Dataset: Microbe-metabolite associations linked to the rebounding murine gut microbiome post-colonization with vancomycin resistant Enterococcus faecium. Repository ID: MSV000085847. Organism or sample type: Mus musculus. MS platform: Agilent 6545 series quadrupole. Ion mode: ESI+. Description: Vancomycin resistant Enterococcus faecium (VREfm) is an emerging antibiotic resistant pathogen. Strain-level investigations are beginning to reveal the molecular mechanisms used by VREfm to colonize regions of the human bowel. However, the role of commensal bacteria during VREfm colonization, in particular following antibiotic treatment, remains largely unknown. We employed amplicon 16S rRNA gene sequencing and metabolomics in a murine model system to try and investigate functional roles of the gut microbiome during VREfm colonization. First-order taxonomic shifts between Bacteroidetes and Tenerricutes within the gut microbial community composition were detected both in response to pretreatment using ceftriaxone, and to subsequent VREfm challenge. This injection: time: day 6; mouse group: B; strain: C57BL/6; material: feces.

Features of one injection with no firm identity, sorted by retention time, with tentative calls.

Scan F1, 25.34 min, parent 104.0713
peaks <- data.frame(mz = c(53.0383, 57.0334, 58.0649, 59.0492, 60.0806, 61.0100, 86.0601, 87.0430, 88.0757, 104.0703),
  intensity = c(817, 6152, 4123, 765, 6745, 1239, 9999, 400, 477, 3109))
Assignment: Likely 3-aminoisobutanoic acid, CC(CN)C(=O)O or a close isomer (C4H9NO2, [M+H]+). Likely class: Carboxylic acids and derivatives.
Peak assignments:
104.0703 C4H10NO2+ (precursor)
86.0601 C4H8NO+ (H2O lost)
60.0806 C3H10N+ (CO2 lost)
59.0492 C3H7O+ (CH3NO lost)
58.0649 C3H8N+ (CH2O2 lost)
57.0334 C3H5O+ (CH5NO lost)
Ranked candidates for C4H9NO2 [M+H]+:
3-aminoisobutanoic acid, CC(CN)C(=O)O 45%
something else 55%

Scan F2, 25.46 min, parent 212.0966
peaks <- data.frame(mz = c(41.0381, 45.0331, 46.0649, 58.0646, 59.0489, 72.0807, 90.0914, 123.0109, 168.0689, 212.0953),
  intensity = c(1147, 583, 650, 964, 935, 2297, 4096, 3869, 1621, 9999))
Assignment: Ion formula C7H18NO4S+; adduct and structure open. Likely class: Organic sulfonic acids and derivatives.
Peak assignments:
212.0953 C7H18NO4S+ (precursor)
168.0689 C5H14NO3S+ (C2H4O lost)
123.0109 C3H7O3S+ (C4H11NO lost)
90.0914 C4H12NO+
72.0807 C4H10N+
59.0489 C3H7O+
58.0646 C3H8N+
46.0649 C2H8N+
45.0331 C2H5O+
41.0381 C3H5+
Ranked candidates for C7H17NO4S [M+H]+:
C[N+](C)(CCO)CCCS(=O)(=O)[O-] 30%
something else 70%

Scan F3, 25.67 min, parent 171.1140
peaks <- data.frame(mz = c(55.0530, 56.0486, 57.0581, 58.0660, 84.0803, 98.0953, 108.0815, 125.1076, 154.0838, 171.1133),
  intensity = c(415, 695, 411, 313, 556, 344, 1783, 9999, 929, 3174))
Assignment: Likely formula C8H14N2O2 ([M+H]+, ion C8H15N2O2+). This scan alone may not settle the call.
Peak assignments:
171.1133 C8H15N2O2+ (precursor)
125.1076 C7H13N2+ (CH2O2 lost)
108.0815 C7H10N+ (CH5NO2 lost)
84.0803 C5H10N+ (C3H5NO2 lost)
56.0486 C3H6N+

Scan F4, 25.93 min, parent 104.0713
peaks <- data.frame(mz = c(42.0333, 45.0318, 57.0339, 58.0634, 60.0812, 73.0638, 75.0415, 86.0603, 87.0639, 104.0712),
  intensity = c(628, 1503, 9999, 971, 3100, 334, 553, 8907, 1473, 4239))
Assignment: Tentatively 3-aminoisobutanoic acid, CC(CN)C(=O)O or a related isomer (C4H9NO2, [M+H]+).
Peak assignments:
104.0712 C4H10NO2+ (precursor)
86.0603 C4H8NO+ (H2O lost)
60.0812 C3H10N+ (CO2 lost)
57.0339 C3H5O+ (CH5NO lost)
42.0333 C2H4N+ (C2H6O2 lost)
Ranked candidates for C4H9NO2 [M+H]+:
3-aminoisobutanoic acid, CC(CN)C(=O)O 38%
something else 62%

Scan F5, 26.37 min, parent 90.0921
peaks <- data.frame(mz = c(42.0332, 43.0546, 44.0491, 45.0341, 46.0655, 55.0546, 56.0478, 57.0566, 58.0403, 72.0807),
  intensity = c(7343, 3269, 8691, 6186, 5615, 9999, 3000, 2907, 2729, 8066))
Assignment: [M+H]+ of C4H11NO; best candidate, uncertain: Dimethylethanolamine, CN(C)CCO.
Peak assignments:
72.0807 C4H10N+ (H2O lost)
55.0546 C4H7+ (H2O + NH3 lost)
46.0655 C2H8N+ (C2H4O lost)
45.0341 C2H5O+ (C2H7N lost)
44.0491 C2H6N+ (C2H6O lost)
43.0546 C3H7+ (CH5NO lost)
42.0332 C2H4N+ (C2H8O lost)
Ranked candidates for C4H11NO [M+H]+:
Dimethylethanolamine, CN(C)CCO 57%
3-aminobutan-2-ol, CC(N)C(C)O 15%
something else 28%

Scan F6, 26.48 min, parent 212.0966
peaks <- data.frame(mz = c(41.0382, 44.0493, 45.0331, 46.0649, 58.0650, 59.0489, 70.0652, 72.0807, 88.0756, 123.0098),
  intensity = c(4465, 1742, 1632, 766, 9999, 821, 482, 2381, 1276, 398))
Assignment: [M]+ of C7H18NO4S, probably C[N+](C)(CCO)CCCS(=O)(=O)[O-]. Likely class: Organic sulfonic acids and derivatives.
Peak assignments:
88.0756 C4H10NO+
72.0807 C4H10N+
70.0652 C4H8N+
59.0489 C3H7O+
58.0650 C3H8N+ dimethyliminium
46.0649 C2H8N+
45.0331 C2H5O+
44.0493 C2H6N+
41.0382 C3H5+
Ranked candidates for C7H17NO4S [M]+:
C[N+](C)(CCO)CCCS(=O)(=O)[O-] 81%
something else 19%

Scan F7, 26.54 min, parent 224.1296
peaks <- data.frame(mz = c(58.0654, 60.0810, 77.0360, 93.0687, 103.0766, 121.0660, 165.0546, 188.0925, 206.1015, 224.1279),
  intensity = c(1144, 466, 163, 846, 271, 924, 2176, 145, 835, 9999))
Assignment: Ion formula C12H18NO3+; adduct and structure open. This scan alone may not settle the call.
Peak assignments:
224.1279 C12H18NO3+ (precursor)
165.0546 C9H9O3+ (C3H9N lost)
60.0810 C3H10N+
58.0654 C3H8N+
Ranked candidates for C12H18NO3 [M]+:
tyrosine betaine, C[N+](C)(C)C(Cc1ccc(O)cc1)C(=O)O 9%
C[N+](C)(C)CC(OC(=O)O)c1ccccc1 (in silico) 4%
something else 87%

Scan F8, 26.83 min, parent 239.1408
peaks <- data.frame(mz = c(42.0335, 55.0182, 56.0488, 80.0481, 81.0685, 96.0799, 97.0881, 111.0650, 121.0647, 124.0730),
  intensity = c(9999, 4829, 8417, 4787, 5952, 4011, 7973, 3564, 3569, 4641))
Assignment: Tentative composition C12H19N2O3+.
Peak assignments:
121.0647 C8H9O+
96.0799 C6H10N+
56.0488 C3H6N+
55.0182 C3H3O+
42.0335 C2H4N+

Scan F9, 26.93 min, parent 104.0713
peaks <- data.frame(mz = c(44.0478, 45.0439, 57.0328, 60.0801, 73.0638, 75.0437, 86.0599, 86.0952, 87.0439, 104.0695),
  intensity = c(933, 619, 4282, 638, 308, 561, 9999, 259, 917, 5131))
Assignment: Tentatively 3-aminoisobutanoic acid, CC(CN)C(=O)O or a related isomer (C4H9NO2, [M+H]+).
Peak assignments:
104.0695 C4H10NO2+ (precursor)
87.0439 C4H7O2+ (NH3 lost)
86.0599 C4H8NO+ (H2O lost)
75.0437 C3H7O2+ (CH3N lost)
60.0801 C3H10N+ (CO2 lost)
57.0328 C3H5O+ (CH5NO lost)
Ranked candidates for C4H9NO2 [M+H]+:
3-aminoisobutanoic acid, CC(CN)C(=O)O 39%
something else 61%

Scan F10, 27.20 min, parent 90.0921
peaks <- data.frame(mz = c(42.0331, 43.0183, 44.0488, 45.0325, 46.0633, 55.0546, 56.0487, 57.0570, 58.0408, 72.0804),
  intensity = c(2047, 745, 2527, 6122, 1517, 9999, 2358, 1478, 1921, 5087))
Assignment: [M+H]+ of C4H11NO; best candidate, uncertain: Dimethylethanolamine, CN(C)CCO.
Peak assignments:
72.0804 C4H10N+ (H2O lost)
56.0487 C3H6N+ (CH6O lost)
55.0546 C4H7+ (H2O + NH3 lost)
45.0325 C2H5O+ (C2H7N lost)
44.0488 C2H6N+ (C2H6O lost)
43.0183 C2H3O+ (C2H9N lost)
42.0331 C2H4N+ (C2H8O lost)
Ranked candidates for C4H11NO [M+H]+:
Dimethylethanolamine, CN(C)CCO 57%
3-aminobutan-2-ol, CC(N)C(C)O 15%
something else 28%

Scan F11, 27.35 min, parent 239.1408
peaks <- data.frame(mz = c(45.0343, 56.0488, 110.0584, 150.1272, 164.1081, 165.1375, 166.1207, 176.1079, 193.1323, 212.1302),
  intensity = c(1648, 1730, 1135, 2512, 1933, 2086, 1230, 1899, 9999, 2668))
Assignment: Likely formula C12H18N2O3 ([M+H]+, ion C12H19N2O3+). This scan alone may not settle the call.
Peak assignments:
193.1323 C11H17N2O+ (CH2O2 lost)
165.1375 C10H17N2+ (C2H2O3 lost)
150.1272 C10H16N+ (C2H3NO3 lost)
56.0488 C3H6N+
45.0343 C2H5O+

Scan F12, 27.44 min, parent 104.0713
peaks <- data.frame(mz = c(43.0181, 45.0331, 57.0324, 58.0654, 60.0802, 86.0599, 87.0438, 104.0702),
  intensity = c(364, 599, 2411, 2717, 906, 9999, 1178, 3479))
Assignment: Tentatively 3-aminoisobutanoic acid, CC(CN)C(=O)O or a related isomer (C4H9NO2, [M+H]+).
Peak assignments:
104.0702 C4H10NO2+ (precursor)
87.0438 C4H7O2+ (NH3 lost)
86.0599 C4H8NO+ (H2O lost)
60.0802 C3H10N+ (CO2 lost)
58.0654 C3H8N+ (CH2O2 lost)
57.0324 C3H5O+ (CH5NO lost)
45.0331 C2H5O+ (C2H5NO lost)
Ranked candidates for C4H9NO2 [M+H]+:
3-aminoisobutanoic acid, CC(CN)C(=O)O 39%
something else 61%

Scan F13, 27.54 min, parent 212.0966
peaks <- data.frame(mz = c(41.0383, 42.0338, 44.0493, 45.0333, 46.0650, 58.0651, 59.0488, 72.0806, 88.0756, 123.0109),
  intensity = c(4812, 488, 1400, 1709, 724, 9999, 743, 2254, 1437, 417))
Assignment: [M]+ of C7H18NO4S, probably C[N+](C)(CCO)CCCS(=O)(=O)[O-]. Likely class: Organic sulfonic acids and derivatives.
Peak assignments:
123.0109 C3H7O3S+ (C4H11NO lost)
88.0756 C4H10NO+
72.0806 C4H10N+
59.0488 C3H7O+
58.0651 C3H8N+ dimethyliminium
46.0650 C2H8N+
45.0333 C2H5O+
44.0493 C2H6N+
42.0338 C2H4N+
41.0383 C3H5+
Ranked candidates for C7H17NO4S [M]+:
C[N+](C)(CCO)CCCS(=O)(=O)[O-] 81%
something else 19%

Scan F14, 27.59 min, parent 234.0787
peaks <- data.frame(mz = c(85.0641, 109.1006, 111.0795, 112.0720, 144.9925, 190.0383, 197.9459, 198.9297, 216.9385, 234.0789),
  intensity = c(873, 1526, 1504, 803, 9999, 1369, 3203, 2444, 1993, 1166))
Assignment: [M+Na]+ of C7H17NO4S; best candidate, uncertain: C[N+](C)(CCO)CCCS(=O)(=O)[O-]. Likely class: Organic sulfonic acids and derivatives. This scan alone may not settle the call.
Peak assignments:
234.0789 C7H17NNaO4S+ (precursor)
144.9925 C3H6NaO3S+ (C4H11NO lost)
111.0795 C7H11O+
85.0641 C5H9O+
Ranked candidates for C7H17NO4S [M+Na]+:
C[N+](C)(CCO)CCCS(=O)(=O)[O-] 57%
something else 43%

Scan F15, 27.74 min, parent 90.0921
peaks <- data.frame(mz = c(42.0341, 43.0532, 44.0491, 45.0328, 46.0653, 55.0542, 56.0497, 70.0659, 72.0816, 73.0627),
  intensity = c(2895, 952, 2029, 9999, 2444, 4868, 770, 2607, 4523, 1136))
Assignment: [M+H]+ of C4H11NO; best candidate, uncertain: Dimethylethanolamine, CN(C)CCO.
Peak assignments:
72.0816 C4H10N+ (H2O lost)
56.0497 C3H6N+ (CH6O lost)
55.0542 C4H7+ (H2O + NH3 lost)
46.0653 C2H8N+ (C2H4O lost)
45.0328 C2H5O+ (C2H7N lost)
44.0491 C2H6N+ (C2H6O lost)
43.0532 C3H7+ (CH5NO lost)
42.0341 C2H4N+ (C2H8O lost)
Ranked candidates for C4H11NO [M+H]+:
Dimethylethanolamine, CN(C)CCO 57%
3-aminobutan-2-ol, CC(N)C(C)O 15%
something else 28%

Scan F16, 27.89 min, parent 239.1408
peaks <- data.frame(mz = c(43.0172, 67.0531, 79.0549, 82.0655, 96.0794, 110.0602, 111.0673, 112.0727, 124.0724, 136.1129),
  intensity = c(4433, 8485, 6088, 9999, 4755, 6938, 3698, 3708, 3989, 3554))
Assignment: Tentative composition C12H19N2O3+.
Peak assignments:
136.1129 C9H14N+
110.0602 C6H8NO+
82.0655 C5H8N+
79.0549 C6H7+
43.0172 C2H3O+
Ranked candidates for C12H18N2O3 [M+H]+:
Flutimide, CC(C)C=C1N=C(CC(C)C)C(=O)N(O)C1=O 21%
C#CONC(C)C1NC(C(C)=O)CC1C(C)=O 10%
something else 69%

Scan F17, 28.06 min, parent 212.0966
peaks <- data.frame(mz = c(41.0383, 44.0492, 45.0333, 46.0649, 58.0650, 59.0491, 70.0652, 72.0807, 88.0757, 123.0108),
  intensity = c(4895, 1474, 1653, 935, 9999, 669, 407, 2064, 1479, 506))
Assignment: [M]+ of C7H18NO4S, probably C[N+](C)(CCO)CCCS(=O)(=O)[O-]. Likely class: Organic sulfonic acids and derivatives.
Peak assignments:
123.0108 C3H7O3S+ (C4H11NO lost)
88.0757 C4H10NO+
72.0807 C4H10N+
70.0652 C4H8N+
59.0491 C3H7O+
58.0650 C3H8N+ dimethyliminium
46.0649 C2H8N+
45.0333 C2H5O+
44.0492 C2H6N+
41.0383 C3H5+
Ranked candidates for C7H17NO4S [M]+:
C[N+](C)(CCO)CCCS(=O)(=O)[O-] 81%
something else 19%

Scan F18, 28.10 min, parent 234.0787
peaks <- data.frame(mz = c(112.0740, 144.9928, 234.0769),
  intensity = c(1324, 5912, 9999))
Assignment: Likely formula C7H17NO4S ([M+Na]+, ion C7H17NNaO4S+). Likely class: Organic sulfonic acids and derivatives.
Peak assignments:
234.0769 C7H17NNaO4S+ (precursor)
144.9928 C3H6NaO3S+ (C4H11NO lost)
112.0740 C4H11NNaO+
Ranked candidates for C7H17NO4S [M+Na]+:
C[N+](C)(CCO)CCCS(=O)(=O)[O-] 32%
something else 68%

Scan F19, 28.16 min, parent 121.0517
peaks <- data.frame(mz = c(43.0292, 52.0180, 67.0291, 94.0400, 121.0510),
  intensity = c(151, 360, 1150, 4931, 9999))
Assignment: [M+H]+ of C5H4N4, probably Purine, c1ncc2nc[nH]c2n1.
Peak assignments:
121.0510 C5H5N4+ (precursor)
94.0400 C4H4N3+ (HCN lost)
67.0291 C3H3N2+ (C2H2N2 lost)
52.0180 C3H2N+ (C2H3N3 lost)
Ranked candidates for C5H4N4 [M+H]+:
Purine, c1ncc2nc[nH]c2n1 86%
something else 14%

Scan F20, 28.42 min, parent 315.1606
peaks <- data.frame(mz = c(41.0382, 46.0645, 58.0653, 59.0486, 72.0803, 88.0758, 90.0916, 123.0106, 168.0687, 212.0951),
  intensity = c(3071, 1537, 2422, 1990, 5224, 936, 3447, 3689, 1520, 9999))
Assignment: Small ions: 90.0916 C4H12NO+, 88.0758 C4H10NO+, 72.0803 C4H10N+, 59.0486 C3H7O+, 58.0653 C3H8N+, 46.0645 C2H8N+, 41.0382 C3H5+.

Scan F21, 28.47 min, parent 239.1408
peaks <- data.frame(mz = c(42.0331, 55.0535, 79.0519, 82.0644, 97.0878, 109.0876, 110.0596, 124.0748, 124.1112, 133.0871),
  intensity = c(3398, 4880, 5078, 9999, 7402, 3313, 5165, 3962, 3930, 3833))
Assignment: Tentative composition C12H19N2O3+.
Peak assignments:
124.1112 C8H14N+
124.0748 C7H10NO+
110.0596 C6H8NO+
82.0644 C5H8N+
55.0535 C4H7+
42.0331 C2H4N+
Ranked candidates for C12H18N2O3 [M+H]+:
Secobarbital, C=CCC1(C(C)CCC)C(O)=NC(=O)N=C1O 28%
something else 72%

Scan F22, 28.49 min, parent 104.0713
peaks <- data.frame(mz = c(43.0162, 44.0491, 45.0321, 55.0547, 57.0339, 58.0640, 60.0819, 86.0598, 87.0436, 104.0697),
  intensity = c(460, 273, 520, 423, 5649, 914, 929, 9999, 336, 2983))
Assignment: Tentatively 3-aminoisobutanoic acid, CC(CN)C(=O)O or a related isomer (C4H9NO2, [M+H]+).
Peak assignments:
104.0697 C4H10NO2+ (precursor)
86.0598 C4H8NO+ (H2O lost)
57.0339 C3H5O+ (CH5NO lost)
Ranked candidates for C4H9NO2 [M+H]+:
3-aminoisobutanoic acid, CC(CN)C(=O)O 39%
something else 61%

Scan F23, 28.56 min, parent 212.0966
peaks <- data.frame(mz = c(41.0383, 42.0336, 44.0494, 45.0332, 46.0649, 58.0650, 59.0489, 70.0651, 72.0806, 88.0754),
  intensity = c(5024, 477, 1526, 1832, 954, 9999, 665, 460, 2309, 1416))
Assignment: [M]+ of C7H18NO4S, probably C[N+](C)(CCO)CCCS(=O)(=O)[O-]. Likely class: Organic sulfonic acids and derivatives.
Peak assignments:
88.0754 C4H10NO+
72.0806 C4H10N+
70.0651 C4H8N+
59.0489 C3H7O+
58.0650 C3H8N+ dimethyliminium
46.0649 C2H8N+
45.0332 C2H5O+
44.0494 C2H6N+
42.0336 C2H4N+
41.0383 C3H5+
Ranked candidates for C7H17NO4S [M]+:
C[N+](C)(CCO)CCCS(=O)(=O)[O-] 81%
something else 19%

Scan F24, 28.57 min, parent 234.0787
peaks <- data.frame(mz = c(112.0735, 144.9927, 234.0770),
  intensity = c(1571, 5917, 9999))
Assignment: Likely formula C7H17NO4S ([M+Na]+, ion C7H17NNaO4S+). Likely class: Organic sulfonic acids and derivatives.
Peak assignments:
234.0770 C7H17NNaO4S+ (precursor)
144.9927 C3H6NaO3S+ (C4H11NO lost)
112.0735 C4H11NNaO+
Ranked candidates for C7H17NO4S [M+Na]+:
C[N+](C)(CCO)CCCS(=O)(=O)[O-] 33%
something else 67%

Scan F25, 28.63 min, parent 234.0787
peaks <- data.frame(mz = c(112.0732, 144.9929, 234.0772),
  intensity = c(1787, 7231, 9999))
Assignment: Likely formula C7H17NO4S ([M+Na]+, ion C7H17NNaO4S+). Likely class: Organic sulfonic acids and derivatives.
Peak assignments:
234.0772 C7H17NNaO4S+ (precursor)
144.9929 C3H6NaO3S+ (C4H11NO lost)
112.0732 C4H11NNaO+
Ranked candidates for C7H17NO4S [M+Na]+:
C[N+](C)(CCO)CCCS(=O)(=O)[O-] 33%
something else 67%

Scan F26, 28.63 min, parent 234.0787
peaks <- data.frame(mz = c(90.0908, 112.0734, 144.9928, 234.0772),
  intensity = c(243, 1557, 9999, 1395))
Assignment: Likely formula C7H17NO4S ([M+Na]+, ion C7H17NNaO4S+). Likely class: Organic sulfonic acids and derivatives.
Peak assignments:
234.0772 C7H17NNaO4S+ (precursor)
144.9928 C3H6NaO3S+ (C4H11NO lost)
112.0734 C4H11NNaO+
Ranked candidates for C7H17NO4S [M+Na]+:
C[N+](C)(CCO)CCCS(=O)(=O)[O-] 32%
something else 68%

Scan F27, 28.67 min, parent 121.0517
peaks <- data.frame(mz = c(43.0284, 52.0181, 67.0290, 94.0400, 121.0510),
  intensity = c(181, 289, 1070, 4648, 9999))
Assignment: [M+H]+ of C5H4N4, probably Purine, c1ncc2nc[nH]c2n1.
Peak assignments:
121.0510 C5H5N4+ (precursor)
94.0400 C4H4N3+ (HCN lost)
67.0290 C3H3N2+ (C2H2N2 lost)
52.0181 C3H2N+ (C2H3N3 lost)
Ranked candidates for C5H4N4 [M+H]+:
Purine, c1ncc2nc[nH]c2n1 86%
something else 14%

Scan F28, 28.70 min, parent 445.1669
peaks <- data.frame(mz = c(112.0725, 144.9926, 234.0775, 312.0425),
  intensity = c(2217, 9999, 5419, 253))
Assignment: Tentative composition C14H34N2NaO8S2+.
Peak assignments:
234.0775 C7H17NNaO4S+
112.0725 C4H11NNaO+

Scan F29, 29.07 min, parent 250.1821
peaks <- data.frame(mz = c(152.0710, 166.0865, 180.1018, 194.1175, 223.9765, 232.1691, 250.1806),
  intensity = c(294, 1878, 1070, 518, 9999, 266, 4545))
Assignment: Tentative composition C15H24NO2+. Much of the strong signal is not assigned to this ion.

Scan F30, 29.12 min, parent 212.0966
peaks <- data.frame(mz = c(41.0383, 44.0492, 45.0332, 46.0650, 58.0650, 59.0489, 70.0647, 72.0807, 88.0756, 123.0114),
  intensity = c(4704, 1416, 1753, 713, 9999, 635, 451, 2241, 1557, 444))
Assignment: [M]+ of C7H18NO4S, probably C[N+](C)(CCO)CCCS(=O)(=O)[O-]. Likely class: Organic sulfonic acids and derivatives.
Peak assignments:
123.0114 C3H7O3S+ (C4H11NO lost)
88.0756 C4H10NO+
72.0807 C4H10N+
70.0647 C4H8N+
59.0489 C3H7O+
58.0650 C3H8N+ dimethyliminium
46.0650 C2H8N+
45.0332 C2H5O+
44.0492 C2H6N+
41.0383 C3H5+
Ranked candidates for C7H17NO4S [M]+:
C[N+](C)(CCO)CCCS(=O)(=O)[O-] 81%
something else 19%
